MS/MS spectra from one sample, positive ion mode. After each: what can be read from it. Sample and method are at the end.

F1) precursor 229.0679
197.0418: 100 C7H10NaO5+ loss of CH4O, 229.0680: 56 C8H14NaO6+ (precursor), 198.0452: 8, 84.9609: 4, 200.9202: 4, 210.9233: 4
Interpretation: Tentative composition C8H14NaO6+. This scan alone may not settle the call. (p = 0.72). Retention time: 1.6 min.

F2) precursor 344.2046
144.1018: 100 C7H14NO2+, 344.2066: 59 C17H30NO6+ (precursor), 87.0446: 36 C4H7O2+, 123.1168: 31 C9H15+, 81.0711: 10, 140.0697: 9, 102.0923: 8 C5H12NO+, 89.0611: 5, 104.0716: 5 C4H10NO2+
Interpretation: Tentative composition C17H30NO6+. (p = 0.50). Retention time: 1.7 min.
Chance of each structure for C17H29NO6 [M+H]+: CC(=O)OCCN1C(C)(C)CC(OC(=O)CCC(=O)O)CC1(C)C (in silico): 13% | not listed: 87%

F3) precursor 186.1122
125.0961: 100 C8H13O+ loss of CH3NO2, 107.0858: 75 C8H11+ loss of CH5NO3, 186.1123: 17 C9H16NO3+ (precursor), 163.9401: 16, 181.9506: 12, 126.0996: 10, 164.9829: 9, 123.9454: 9, 128.9508: 9, 105.9351: 8, 88.0220: 8, 146.9610: 7, 90.9481: 7, 108.0891: 7, 83.0497: 6 C5H7O+, 135.9453: 5
Interpretation: Tentative composition C9H16NO3+. (p = 0.82). Retention time: 1.4 min.

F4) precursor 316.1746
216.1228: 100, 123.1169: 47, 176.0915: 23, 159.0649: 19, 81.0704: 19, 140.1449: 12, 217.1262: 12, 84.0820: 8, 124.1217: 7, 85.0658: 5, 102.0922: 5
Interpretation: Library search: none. Candidate ion formulas, none certain: C15H26NO6+, score 0.60. If C15H26NO6+: fragment formulas: 216.1228 C10H18NO4+, 176.0915 C7H14NO4+, 159.0649 C7H11O4+, 123.1169 C9H15+, 102.0922 C5H12NO+, 85.0658 C5H9O+, 81.0704 C6H9+. Retention time: 1.5 min.

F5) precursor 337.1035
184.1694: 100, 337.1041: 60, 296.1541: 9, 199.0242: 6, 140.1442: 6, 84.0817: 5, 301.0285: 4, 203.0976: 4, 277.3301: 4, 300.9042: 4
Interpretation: The ion is C18H18NaO5+. This ion alone may not settle the call. Much of the strong signal is not assigned to this ion. Retention time: 1.5 min.

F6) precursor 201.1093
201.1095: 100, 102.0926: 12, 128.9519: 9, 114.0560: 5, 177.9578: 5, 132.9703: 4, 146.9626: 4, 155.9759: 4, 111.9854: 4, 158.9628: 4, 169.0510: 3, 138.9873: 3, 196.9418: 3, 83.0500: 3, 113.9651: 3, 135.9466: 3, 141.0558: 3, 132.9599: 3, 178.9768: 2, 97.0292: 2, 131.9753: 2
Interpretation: Tentative composition C6H13N6O2+. This ion alone may not settle the call. Retention time: 1.5 min.

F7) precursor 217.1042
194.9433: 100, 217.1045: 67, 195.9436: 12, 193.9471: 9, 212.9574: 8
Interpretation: Likely inorganic or metal-containing ion. (p = 0.80). Retention time: 1.5 min.

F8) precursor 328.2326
283.1747: 100, 89.0602: 82 C4H9O2+, 133.0860: 58 C6H13O3+, 177.1125: 20 C8H17O4+, 284.1836: 18, 283.1461: 7, 328.2371: 5 C14H34NO7+ (precursor)
Interpretation: Tentative composition C14H34NO7+. (p = 0.90). Retention time: 1.6 min.

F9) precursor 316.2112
316.2114: 100 C16H30NO5+ (precursor), 216.1228: 88 C10H18NO4+, 176.0916: 23 C7H14NO4+, 159.0650: 20 C7H11O4+, 217.1261: 11, 85.0653: 6 C5H9O+, 115.0391: 5 C5H7O3+, 102.0916: 5 C5H12NO+, 123.1168: 4 C9H15+, 99.0444: 4 C5H7O2+
Interpretation: Tentatively COC(=O)CCC(=O)OCCN1C(C)(C)CC(O)CC1(C)C (C16H29NO5, [M+H]+). (p = 0.66). Retention time: 1.5 min.
Chance of each structure for C16H29NO5 [M+H]+: COC(=O)CCC(=O)OCCN1C(C)(C)CC(O)CC1(C)C: 66% | C=C(CC(=O)OC)OOCCN1C(C)(C)CC(O)CC1(C)C: 6% | COC(=O)CCC(=O)OCCN1C(C)(C)CCC(O)C1(C)C: 3% | not listed: 25%

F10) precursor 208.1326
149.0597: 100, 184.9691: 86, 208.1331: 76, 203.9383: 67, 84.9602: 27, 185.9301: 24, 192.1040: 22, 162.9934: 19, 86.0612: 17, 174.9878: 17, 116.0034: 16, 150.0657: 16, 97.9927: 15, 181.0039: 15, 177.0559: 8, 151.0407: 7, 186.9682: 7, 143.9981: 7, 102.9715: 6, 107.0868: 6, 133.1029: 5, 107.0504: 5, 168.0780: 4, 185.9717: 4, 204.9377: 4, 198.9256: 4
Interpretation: Tentative composition C12H18NO2+. Much of the strong signal is not assigned to this ion. Retention time: 1.5 min.

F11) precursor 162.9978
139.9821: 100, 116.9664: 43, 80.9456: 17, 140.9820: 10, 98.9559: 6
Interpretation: Likely inorganic or metal-containing ion. (p = 0.80). Retention time: 1.6 min.

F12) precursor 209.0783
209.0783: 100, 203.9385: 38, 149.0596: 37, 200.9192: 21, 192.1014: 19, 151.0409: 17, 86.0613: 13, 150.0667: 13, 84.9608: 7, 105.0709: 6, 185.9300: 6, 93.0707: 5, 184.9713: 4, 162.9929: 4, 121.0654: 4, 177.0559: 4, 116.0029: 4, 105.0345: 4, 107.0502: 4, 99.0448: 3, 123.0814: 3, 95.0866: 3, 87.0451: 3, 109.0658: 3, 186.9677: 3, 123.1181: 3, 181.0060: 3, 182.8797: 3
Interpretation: The ion is C9H14NaO4+. This ion alone may not settle the call. Retention time: 1.6 min.

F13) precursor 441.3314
102.0917: 100 C5H12NO+, 441.3318: 75 C24H45N2O5+ (precursor), 140.1435: 17 C9H18N+
Interpretation: C24H45N2O5+; most likely C24H44N2O5 as [M+H]+. No structure assigned. Likely class: Piperidines. (p = 0.89). Retention time: 1.6 min.
Chance of each structure for C24H44N2O5 [M+H]+: CC1(C)CC(OC(=O)CCC(=O)OC2CC(C)(C)N(CCO)C(C)(C)C2)CC(C)(C)N1 (in silico): 16% | not listed: 84%

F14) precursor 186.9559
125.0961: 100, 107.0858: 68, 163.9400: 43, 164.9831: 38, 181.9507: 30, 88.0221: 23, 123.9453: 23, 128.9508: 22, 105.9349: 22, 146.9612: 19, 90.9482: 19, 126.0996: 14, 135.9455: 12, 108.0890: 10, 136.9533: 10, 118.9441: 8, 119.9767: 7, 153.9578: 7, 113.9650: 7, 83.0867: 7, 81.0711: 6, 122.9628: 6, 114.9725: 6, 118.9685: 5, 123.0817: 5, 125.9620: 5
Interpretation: Likely inorganic or metal-containing ion. (p = 0.80). Retention time: 1.4 min.

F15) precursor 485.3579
102.0917: 100 C5H12NO+, 485.3581: 92 C26H49N2O6+ (precursor), 302.1956: 15, 123.1170: 9 C9H15+, 184.1722: 9, 103.0960: 5
Interpretation: C26H49N2O6+; most likely C26H48N2O6 as [M+H]+. No structure assigned. This scan alone may not settle the call. (p = 0.88). Retention time: 1.7 min.
Chance of each structure for C26H48N2O6 [M+H]+: CC1(C)CC(OC(=O)CCC(=O)OC2CC(C)(C)N(CCO)C(C)(C)C2)CC(C)(C)N1CCO: 40% | CCON1C(C)(C)CC(OC(=O)CCC(=O)OC2CC(C)(C)N(OCC)C(C)(C)C2)CC1(C)C: 4% | not listed: 56%

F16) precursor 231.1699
186.1124: 100 C9H16NO3+ loss of C2H7N, 125.0962: 72 C8H13O+, 107.0858: 32 C8H11+, 187.1160: 13, 126.0996: 7, 158.1195: 4, 208.9576: 4
Interpretation: Tentative composition C11H23N2O3+. (p = 0.83). Retention time: 1.4 min.

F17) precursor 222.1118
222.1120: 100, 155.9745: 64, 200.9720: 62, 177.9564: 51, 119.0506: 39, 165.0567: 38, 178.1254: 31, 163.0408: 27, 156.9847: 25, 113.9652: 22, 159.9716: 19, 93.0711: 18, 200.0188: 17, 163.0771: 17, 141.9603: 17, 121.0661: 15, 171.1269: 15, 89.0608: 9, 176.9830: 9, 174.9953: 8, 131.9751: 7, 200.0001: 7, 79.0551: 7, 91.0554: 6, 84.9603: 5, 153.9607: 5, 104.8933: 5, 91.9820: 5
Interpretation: The ion is C12H16NO3+. This scan alone may not settle the call. Much of the strong signal is not assigned to this ion. Retention time: 1.5 min.

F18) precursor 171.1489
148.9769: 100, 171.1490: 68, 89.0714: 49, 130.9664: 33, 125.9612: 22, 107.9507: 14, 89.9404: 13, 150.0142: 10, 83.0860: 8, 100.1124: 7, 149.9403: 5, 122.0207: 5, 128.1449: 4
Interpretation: The ion is C9H19N2O+. This scan alone may not settle the call. Much of the strong signal is not assigned to this ion. Retention time: 1.5 min.

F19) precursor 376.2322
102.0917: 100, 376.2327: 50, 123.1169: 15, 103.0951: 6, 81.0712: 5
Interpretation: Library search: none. Candidate ion formulas, none certain: C18H34NO7+, score 0.60. Fragments with one fitting formula: 123.1169 C9H15+, 102.0917 C5H12NO+. Retention time: 1.6 min.

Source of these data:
Listed for the study as a whole: Homo sapiens, environmental samples
MS platform: Orbitrap (Q-Exactive)
Preparation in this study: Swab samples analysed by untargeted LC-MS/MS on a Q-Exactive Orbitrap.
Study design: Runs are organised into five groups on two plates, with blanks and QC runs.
Material: swab
